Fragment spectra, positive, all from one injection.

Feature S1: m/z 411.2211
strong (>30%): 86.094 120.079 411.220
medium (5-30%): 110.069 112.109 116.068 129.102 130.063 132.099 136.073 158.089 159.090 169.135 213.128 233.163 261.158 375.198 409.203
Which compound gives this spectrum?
Losses from the precursor: 2 H2O to 375.198. Small ions: 159.090 C10H11N2+, 129.102 C6H13N2O+. Formula: undetermined. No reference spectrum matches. Eluted at 177 s.

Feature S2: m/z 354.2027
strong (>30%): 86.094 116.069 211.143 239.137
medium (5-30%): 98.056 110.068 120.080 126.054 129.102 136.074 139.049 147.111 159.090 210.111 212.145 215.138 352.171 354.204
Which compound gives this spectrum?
Ion formula probably C17H28N3O5+. Another ion of the same compound would help confirm this. Eluted at 176 s.
Peaks:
- 120.080 = C8H10N+
- 126.054 = C6H8NO2+
- 129.102 = C6H13N2O+
- 139.049 = C6H7N2O2+
- 147.111 = C6H15N2O2+
- 210.111 = C11H16NO3+
- 211.143 = C11H19N2O2+
- 215.138 = C10H19N2O3+
- 239.137 = C12H19N2O3+
- 354.204 = precursor

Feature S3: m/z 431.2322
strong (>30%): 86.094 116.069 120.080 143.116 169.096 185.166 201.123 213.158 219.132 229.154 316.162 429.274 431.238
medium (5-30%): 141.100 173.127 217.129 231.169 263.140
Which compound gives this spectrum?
Small ions: 120.080 C8H10N+. Formula: undetermined. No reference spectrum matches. Eluted at 176 s.

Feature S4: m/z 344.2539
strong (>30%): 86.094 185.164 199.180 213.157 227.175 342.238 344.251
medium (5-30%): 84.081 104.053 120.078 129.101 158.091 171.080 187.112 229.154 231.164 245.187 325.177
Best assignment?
The ion is C17H34N3O4+. This scan alone may not settle the call. Eluted at 174 s.

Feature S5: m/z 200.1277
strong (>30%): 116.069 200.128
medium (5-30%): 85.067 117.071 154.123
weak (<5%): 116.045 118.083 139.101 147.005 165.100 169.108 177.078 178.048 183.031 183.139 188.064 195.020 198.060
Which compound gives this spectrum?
The ion is C10H18NO3+. This scan alone may not settle the call. Eluted at 180 s.

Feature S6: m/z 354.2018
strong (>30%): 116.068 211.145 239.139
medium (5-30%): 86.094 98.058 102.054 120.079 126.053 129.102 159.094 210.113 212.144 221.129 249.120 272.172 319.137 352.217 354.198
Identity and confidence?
Ion formula probably C17H28N3O5+. This scan alone may not settle the call. Eluted at 173 s.

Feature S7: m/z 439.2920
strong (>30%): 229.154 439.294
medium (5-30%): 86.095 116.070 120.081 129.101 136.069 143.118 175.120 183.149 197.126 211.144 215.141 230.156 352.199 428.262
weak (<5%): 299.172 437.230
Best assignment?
Ion C22H39N4O5+, likely [M+H]+ of C22H38N4O5; structure open. Class: Polypeptides. This scan alone may not settle the call. Eluted at 178 s.
Chance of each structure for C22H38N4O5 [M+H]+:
- CCC(C)C(N)C(=O)N1CCCC1C(=O)NC(CC(C)C)C(=O)N1CCCC1C(=O)O (in silico) 0.06
- CC(C)CC(N)C(=O)N1CCCC1C(=O)NC(CC(C)C)C(=O)N1CCCC1C(=O)O (in silico) 0.06
- CCC(C)C(NC(=O)C1CCCN1C(=O)C(N)CC(C)C)C(=O)N1CCCC1C(=O)O (in silico) 0.04
- other 0.84
Peaks:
- 86.095 = C5H12N+
- 116.070 = C5H10NO2+
- 120.081 = C8H10N+
- 129.101 = C6H13N2O+
- 143.118 = C7H15N2O+
- 183.149 = C10H19N2O+
- 215.141 = C13H17N3+•
- 229.154 = C11H21N2O3+
- 439.294 = precursor

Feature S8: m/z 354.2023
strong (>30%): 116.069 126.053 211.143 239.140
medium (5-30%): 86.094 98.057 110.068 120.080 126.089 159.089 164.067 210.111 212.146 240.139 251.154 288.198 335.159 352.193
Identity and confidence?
Ion formula probably C17H28N3O5+. This scan alone may not settle the call. Eluted at 174 s.
Peaks:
- 116.069 = C5H10NO2+
- 120.080 = C8H10N+
- 210.111 = C11H16NO3+
- 211.143 = C11H19N2O2+
- 239.140 = C15H17N3+•

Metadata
Organism or sample type: Mus musculus
Instrument: maXis
Treatment: high-fat diet
Time: 11 months
Method: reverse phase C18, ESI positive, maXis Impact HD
Extract: ethanol-water (9:1)
Health: NASH, HCC, no IgA
Genotype: Iga knockout
Material: feces
Antibiotics: none
Strain: C57Bl/6
Title: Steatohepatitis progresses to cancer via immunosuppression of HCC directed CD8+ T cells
